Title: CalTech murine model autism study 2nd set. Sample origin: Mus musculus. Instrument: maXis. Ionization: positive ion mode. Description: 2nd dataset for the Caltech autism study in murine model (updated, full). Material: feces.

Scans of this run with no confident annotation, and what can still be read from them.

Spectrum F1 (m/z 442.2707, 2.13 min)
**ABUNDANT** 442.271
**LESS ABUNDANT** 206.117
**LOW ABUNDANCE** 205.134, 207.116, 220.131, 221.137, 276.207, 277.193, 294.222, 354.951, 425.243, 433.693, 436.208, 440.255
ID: Ion formula probably C25H36N3O4+.
Annotated peaks: 205.134 C12H17N2O+; 206.117 C12H16NO2+; 207.116 C16H15+; 276.207 C16H26N3O+; 294.222 C21H28N+; 425.243 C25H33N2O4+; 442.271 C25H36N3O4+ (precursor)

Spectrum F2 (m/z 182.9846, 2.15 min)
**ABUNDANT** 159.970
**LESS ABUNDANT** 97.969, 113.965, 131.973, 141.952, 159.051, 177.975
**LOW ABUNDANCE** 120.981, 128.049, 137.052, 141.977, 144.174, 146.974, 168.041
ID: Reads as inorganic or metal-containing ion.

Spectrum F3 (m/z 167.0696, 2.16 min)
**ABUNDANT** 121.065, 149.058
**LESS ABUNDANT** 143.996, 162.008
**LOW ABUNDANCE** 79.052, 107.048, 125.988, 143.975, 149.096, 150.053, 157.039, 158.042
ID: Neutral losses: H2O to 149.058, CH2O2 to 121.065. Formula: undetermined. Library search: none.

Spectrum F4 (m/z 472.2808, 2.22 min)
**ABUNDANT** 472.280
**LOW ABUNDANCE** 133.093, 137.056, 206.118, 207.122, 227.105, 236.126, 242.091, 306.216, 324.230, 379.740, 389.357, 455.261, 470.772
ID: Formula: undetermined. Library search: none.

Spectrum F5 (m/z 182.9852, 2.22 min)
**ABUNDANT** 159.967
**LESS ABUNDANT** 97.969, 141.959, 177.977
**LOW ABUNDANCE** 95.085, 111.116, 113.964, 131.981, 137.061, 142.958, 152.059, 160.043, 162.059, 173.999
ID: Reads as inorganic or metal-containing ion.

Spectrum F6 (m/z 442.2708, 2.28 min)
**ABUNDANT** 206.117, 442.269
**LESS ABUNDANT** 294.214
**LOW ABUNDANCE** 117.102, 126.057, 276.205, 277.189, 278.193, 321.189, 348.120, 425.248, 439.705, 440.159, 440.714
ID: Ion formula probably C25H36N3O4+. This scan alone may not settle the call.
Annotated peaks: 117.102 C5H13N2O+; 206.117 C12H16NO2+; 442.269 C25H36N3O4+ (precursor)

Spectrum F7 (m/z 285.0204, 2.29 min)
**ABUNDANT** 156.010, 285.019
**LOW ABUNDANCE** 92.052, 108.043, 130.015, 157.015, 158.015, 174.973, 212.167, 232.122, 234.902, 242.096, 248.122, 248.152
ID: Tentatively Sulfachloropyridazine, Nc1ccc(S(=O)(=O)Nc2ccc(Cl)nn2)cc1 (C10H9ClN4O2S, [M+H]+).
Candidates for C10H9ClN4O2S [M+H]+, with the chance of each: Sulfachloropyridazine, Nc1ccc(S(=O)(=O)Nc2ccc(Cl)nn2)cc1, p=63%; Sulfaclozine, Nc1ccc(S(=O)(=O)Nc2cncc(Cl)n2)cc1, p=4%; something else, p=33%
Annotated peaks: 156.010 C4H4N4OS+•; 285.019 C10H10ClN4O2S+ (precursor)

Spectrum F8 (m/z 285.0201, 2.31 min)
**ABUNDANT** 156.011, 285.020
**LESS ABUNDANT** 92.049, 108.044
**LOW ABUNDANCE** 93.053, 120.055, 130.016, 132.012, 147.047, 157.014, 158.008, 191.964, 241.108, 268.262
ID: Tentatively Sulfachloropyridazine, Nc1ccc(S(=O)(=O)Nc2ccc(Cl)nn2)cc1 (C10H9ClN4O2S, [M+H]+).
Candidates for C10H9ClN4O2S [M+H]+, with the chance of each: Sulfachloropyridazine, Nc1ccc(S(=O)(=O)Nc2ccc(Cl)nn2)cc1, p=65%; Sulfaclozine, Nc1ccc(S(=O)(=O)Nc2cncc(Cl)n2)cc1, p=4%; something else, p=31%
Annotated peaks: 92.049 C6H6N+; 108.044 C6H6NO+; 156.011 C6H6NO2S+; 285.020 C10H10ClN4O2S+ (precursor)

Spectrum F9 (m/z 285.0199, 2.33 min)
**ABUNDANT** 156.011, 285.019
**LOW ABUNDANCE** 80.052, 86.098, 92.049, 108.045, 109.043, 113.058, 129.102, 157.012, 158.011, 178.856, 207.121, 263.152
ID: Tentatively Sulfachloropyridazine, Nc1ccc(S(=O)(=O)Nc2ccc(Cl)nn2)cc1 (C10H9ClN4O2S, [M+H]+).
Candidates for C10H9ClN4O2S [M+H]+, with the chance of each: Sulfachloropyridazine, Nc1ccc(S(=O)(=O)Nc2ccc(Cl)nn2)cc1, p=63%; Sulfaclozine, Nc1ccc(S(=O)(=O)Nc2cncc(Cl)n2)cc1, p=4%; something else, p=33%
Annotated peaks: 92.049 C6H6N+; 108.045 C6H6NO+; 158.011 C5H5ClN3O+; 285.019 C10H10ClN4O2S+ (precursor)

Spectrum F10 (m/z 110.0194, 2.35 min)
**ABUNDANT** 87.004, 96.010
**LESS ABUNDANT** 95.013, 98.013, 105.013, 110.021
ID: Likely magnesium adduct ion: MgC2H7O2Na+. This scan alone may not settle the call.

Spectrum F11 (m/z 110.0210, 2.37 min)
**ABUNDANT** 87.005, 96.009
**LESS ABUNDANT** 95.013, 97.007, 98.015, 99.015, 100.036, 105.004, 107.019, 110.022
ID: Likely magnesium adduct ion: MgC2H4N3O+. This scan alone may not settle the call.

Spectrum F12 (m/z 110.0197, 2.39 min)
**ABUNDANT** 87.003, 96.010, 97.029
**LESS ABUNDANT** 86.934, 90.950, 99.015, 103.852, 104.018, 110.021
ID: Likely magnesium adduct ion: MgC2H4N3O+. This scan alone may not settle the call.

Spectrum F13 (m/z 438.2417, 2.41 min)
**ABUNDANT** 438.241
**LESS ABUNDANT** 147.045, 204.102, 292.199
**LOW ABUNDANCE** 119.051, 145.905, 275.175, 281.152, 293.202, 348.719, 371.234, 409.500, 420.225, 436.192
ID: Likely Dicoumaroyl Spermidine, O=C(C=Cc1ccc(O)cc1)NCCCCNCCCNC(=O)C=Cc1ccc(O)cc1 or a close isomer (C25H31N3O4, [M+H]+).

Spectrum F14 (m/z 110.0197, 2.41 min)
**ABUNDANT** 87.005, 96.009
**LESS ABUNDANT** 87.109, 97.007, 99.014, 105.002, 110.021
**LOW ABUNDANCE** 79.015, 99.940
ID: Likely magnesium adduct ion: MgC2H4N3O+.

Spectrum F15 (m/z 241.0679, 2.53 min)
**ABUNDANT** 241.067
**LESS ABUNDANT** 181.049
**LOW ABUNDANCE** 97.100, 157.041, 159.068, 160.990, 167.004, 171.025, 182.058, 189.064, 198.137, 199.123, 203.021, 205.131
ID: Tentatively triacetin, CC(=O)OCC(COC(C)=O)OC(C)=O or a related isomer (C9H14O6, [M+Na]+).

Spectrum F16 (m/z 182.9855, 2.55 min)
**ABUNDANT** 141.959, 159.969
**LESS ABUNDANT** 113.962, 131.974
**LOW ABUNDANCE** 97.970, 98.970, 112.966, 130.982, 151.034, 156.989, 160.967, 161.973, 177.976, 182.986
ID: Reads as inorganic or metal-containing ion.

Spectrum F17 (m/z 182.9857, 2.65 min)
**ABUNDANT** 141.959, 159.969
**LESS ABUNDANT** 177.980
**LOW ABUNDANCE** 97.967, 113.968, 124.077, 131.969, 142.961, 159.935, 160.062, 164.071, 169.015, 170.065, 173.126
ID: Reads as inorganic or metal-containing ion.

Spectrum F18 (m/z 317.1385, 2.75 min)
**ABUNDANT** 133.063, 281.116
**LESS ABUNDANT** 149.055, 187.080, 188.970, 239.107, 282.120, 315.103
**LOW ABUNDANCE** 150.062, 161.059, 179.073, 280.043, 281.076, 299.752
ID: Ion C18H21O5+, likely [M+H]+ of C18H20O5; structure open.

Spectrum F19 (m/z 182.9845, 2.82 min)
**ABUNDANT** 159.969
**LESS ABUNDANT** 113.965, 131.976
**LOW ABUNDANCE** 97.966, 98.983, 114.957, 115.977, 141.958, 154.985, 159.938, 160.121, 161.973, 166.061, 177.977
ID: Reads as inorganic or metal-containing ion.

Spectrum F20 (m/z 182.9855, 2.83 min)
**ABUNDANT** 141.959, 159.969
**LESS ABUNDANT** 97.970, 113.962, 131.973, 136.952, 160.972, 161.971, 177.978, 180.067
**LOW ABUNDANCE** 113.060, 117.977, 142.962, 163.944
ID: Reads as inorganic or metal-containing ion.

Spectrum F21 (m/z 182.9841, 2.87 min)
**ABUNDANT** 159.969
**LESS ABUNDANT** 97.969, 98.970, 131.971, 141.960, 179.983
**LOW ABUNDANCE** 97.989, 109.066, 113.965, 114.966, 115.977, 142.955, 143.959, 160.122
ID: Reads as inorganic or metal-containing ion.

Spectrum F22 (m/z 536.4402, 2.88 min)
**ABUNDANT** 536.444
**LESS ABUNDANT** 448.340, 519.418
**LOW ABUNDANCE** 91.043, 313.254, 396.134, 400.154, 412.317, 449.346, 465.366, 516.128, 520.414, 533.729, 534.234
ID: Ion formula probably C31H58N3O4+. This scan alone may not settle the call.
Annotated peaks: 412.317 C22H42N3O4+; 448.340 C27H46NO4+; 519.418 C31H55N2O4+; 520.414 C30H54N3O4+; 536.444 C31H58N3O4+ (precursor)

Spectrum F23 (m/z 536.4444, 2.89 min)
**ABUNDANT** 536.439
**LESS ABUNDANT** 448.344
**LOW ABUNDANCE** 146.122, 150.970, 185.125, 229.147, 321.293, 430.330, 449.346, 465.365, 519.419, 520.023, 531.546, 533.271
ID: Ion formula probably C31H58N3O4+.

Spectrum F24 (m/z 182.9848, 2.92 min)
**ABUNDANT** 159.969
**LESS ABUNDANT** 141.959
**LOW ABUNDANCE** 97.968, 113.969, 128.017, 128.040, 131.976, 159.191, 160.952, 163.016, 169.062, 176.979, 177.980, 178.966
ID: Reads as inorganic or metal-containing ion. This scan alone may not settle the call.

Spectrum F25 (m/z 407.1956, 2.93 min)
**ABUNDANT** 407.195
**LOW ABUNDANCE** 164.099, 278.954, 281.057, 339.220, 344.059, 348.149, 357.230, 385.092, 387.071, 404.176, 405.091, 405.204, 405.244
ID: Ion formula probably C22H28N2NaO4+. Another ion of the same compound would help confirm this.

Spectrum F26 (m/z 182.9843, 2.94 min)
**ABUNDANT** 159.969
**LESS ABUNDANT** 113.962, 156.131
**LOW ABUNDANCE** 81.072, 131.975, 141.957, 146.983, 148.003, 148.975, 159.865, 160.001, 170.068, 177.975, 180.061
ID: Reads as inorganic or metal-containing ion. This scan alone may not settle the call.

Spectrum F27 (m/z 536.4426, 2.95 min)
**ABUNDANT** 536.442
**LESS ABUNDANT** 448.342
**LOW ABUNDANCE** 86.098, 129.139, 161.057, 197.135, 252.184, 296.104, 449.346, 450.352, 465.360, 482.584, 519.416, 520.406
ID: Ion formula probably C31H58N3O4+.
Annotated peaks: 86.098 C5H12N+; 129.139 C7H17N2+; 161.057 C5H9N2O4+; 448.342 C27H46NO4+; 519.416 C31H55N2O4+; 536.442 C31H58N3O4+ (precursor)

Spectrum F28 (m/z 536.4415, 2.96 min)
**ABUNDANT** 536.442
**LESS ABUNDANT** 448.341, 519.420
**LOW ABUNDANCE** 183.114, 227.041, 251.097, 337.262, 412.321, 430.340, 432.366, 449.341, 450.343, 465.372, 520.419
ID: Ion C31H58N3O4+, likely [M+H]+ of C31H57N3O4; structure open.
Candidates for C31H57N3O4 [M+H]+, with the chance of each: CC(CCC(=O)NCCCNCCCCN)C1CCC2C3C(O)C(O)C4CC(O)CCC4(C)C3CCC12C (in silico), p=13%; Spermidine-CA, CC(CCC(=O)NCCCNCCCCN)C1CCC2C3C(O)CC4CC(O)CCC4(C)C3CC(O)C12C (in silico), p=3%; something else, p=84%
Annotated peaks: 412.321 C22H42N3O4+; 448.341 C27H46NO4+; 449.341 C26H45N2O4+; 465.372 C27H49N2O4+; 519.420 C31H55N2O4+; 536.442 C31H58N3O4+ (precursor)

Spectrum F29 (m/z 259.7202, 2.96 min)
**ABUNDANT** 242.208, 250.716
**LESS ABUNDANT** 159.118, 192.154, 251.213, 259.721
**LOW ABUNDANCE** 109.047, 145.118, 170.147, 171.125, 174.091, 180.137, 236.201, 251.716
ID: Formula: undetermined. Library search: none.
